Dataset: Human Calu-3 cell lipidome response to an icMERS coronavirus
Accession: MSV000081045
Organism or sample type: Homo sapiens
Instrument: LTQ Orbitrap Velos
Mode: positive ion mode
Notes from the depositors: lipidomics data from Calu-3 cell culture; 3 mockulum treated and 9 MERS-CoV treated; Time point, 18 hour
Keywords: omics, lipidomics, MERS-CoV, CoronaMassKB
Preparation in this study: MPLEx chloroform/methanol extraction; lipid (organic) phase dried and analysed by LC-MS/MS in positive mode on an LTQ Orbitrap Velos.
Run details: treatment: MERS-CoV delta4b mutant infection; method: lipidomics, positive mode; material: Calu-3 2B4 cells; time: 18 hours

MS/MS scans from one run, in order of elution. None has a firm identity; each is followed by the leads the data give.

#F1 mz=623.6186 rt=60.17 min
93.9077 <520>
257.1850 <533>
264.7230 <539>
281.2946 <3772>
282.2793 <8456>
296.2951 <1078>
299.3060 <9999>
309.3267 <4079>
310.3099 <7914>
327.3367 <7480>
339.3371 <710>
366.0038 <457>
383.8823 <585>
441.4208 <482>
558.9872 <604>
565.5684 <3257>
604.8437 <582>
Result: Tentative composition C38H79N4O2+. This scan alone may not settle the call. Estimated probability 0.72.
Possible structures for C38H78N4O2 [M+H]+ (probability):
- CCCCCCCCCCCCCCCC(=O)NCCNCCNCCNC(=O)CCCCCCCCCCCCCCC 0.27
- none of these 0.73
Peak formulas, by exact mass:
- 565.5684 = C36H73N2O2+ loss of C2H6N2
- 339.3371 = C21H43N2O+
- 327.3367 = C20H43N2O+
- 310.3099 = C20H40NO+
- 309.3267 = C20H41N2+
- 299.3060 = C18H39N2O+
- 296.2951 = C19H38NO+
- 282.2793 = C18H36NO+
- 281.2946 = C18H37N2+

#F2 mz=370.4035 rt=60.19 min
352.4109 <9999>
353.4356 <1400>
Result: Tentative composition C24H52NO+. This scan alone may not settle the call. Much of the strong signal is not assigned to this ion.

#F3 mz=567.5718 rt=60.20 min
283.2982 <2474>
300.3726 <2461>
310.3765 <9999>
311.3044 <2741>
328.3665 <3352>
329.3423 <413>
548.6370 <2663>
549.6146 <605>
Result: The ion is C36H73N2O2+. The selected precursor is its M+2 isotope peak.
